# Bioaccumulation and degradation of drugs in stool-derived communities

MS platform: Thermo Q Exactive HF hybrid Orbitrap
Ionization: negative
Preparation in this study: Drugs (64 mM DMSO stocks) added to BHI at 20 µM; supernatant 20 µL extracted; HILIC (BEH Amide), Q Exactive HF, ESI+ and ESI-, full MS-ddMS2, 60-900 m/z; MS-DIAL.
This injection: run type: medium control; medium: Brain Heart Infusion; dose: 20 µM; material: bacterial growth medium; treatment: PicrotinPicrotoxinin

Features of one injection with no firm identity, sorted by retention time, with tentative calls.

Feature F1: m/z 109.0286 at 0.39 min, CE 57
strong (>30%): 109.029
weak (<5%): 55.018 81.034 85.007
Mass differences fit CO to 81.034. Tentative composition C6H5O2-.
Chance of each structure for C6H6O2 [M-H]-: 2-hydroxy-3-methyl-4-methylidenecyclobut-2-en-1-one, C=C1C(=O)C(O)=C1C 0.14 | 3-hydroxy-2-methylcyclopenta-2,4-dien-1-one, CC1=C(O)C=CC1=O 0.03 | not listed 0.83

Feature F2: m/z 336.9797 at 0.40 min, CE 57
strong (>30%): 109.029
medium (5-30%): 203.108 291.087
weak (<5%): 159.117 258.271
Tentative composition C13H12Cl3O4-.
Chance of each structure for C13H12Cl2O4 [M+Cl]-: Ethacrynic acid, C=C(CC)C(=O)c1ccc(OCC(=O)O)c(Cl)c1Cl 0.11 | not listed 0.89

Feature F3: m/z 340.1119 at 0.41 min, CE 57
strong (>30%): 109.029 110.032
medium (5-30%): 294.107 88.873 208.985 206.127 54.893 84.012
Mass differences fit CH2O2 to 294.107. Tentative formulas, best first: C15H19FN3O3S- (75% of fragment height).

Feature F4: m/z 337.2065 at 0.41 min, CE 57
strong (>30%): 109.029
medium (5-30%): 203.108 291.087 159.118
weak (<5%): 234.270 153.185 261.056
Tentative formulas, best first: C17H29N4OS- (64% of fragment height).

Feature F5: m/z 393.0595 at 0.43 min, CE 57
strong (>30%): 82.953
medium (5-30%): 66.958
Reads as inorganic or metal-containing ion.

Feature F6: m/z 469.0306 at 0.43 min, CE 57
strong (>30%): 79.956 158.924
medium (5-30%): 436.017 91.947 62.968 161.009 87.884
Reads as inorganic or metal-containing ion.

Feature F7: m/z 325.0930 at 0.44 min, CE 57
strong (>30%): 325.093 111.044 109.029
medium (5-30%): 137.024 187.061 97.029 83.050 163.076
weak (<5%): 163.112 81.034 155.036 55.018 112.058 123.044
Tentative formulas, best first: C15H17O8- (92% of fragment height); C16H13N4O4- (92% of fragment height). If right, neutral C15H18O8, [M-H]-.

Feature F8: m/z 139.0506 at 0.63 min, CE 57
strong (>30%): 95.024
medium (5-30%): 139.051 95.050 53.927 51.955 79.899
Ion C6H7N2O2-, likely [M-H]- of C6H8N2O2; structure open. A better scan would help confirm this.
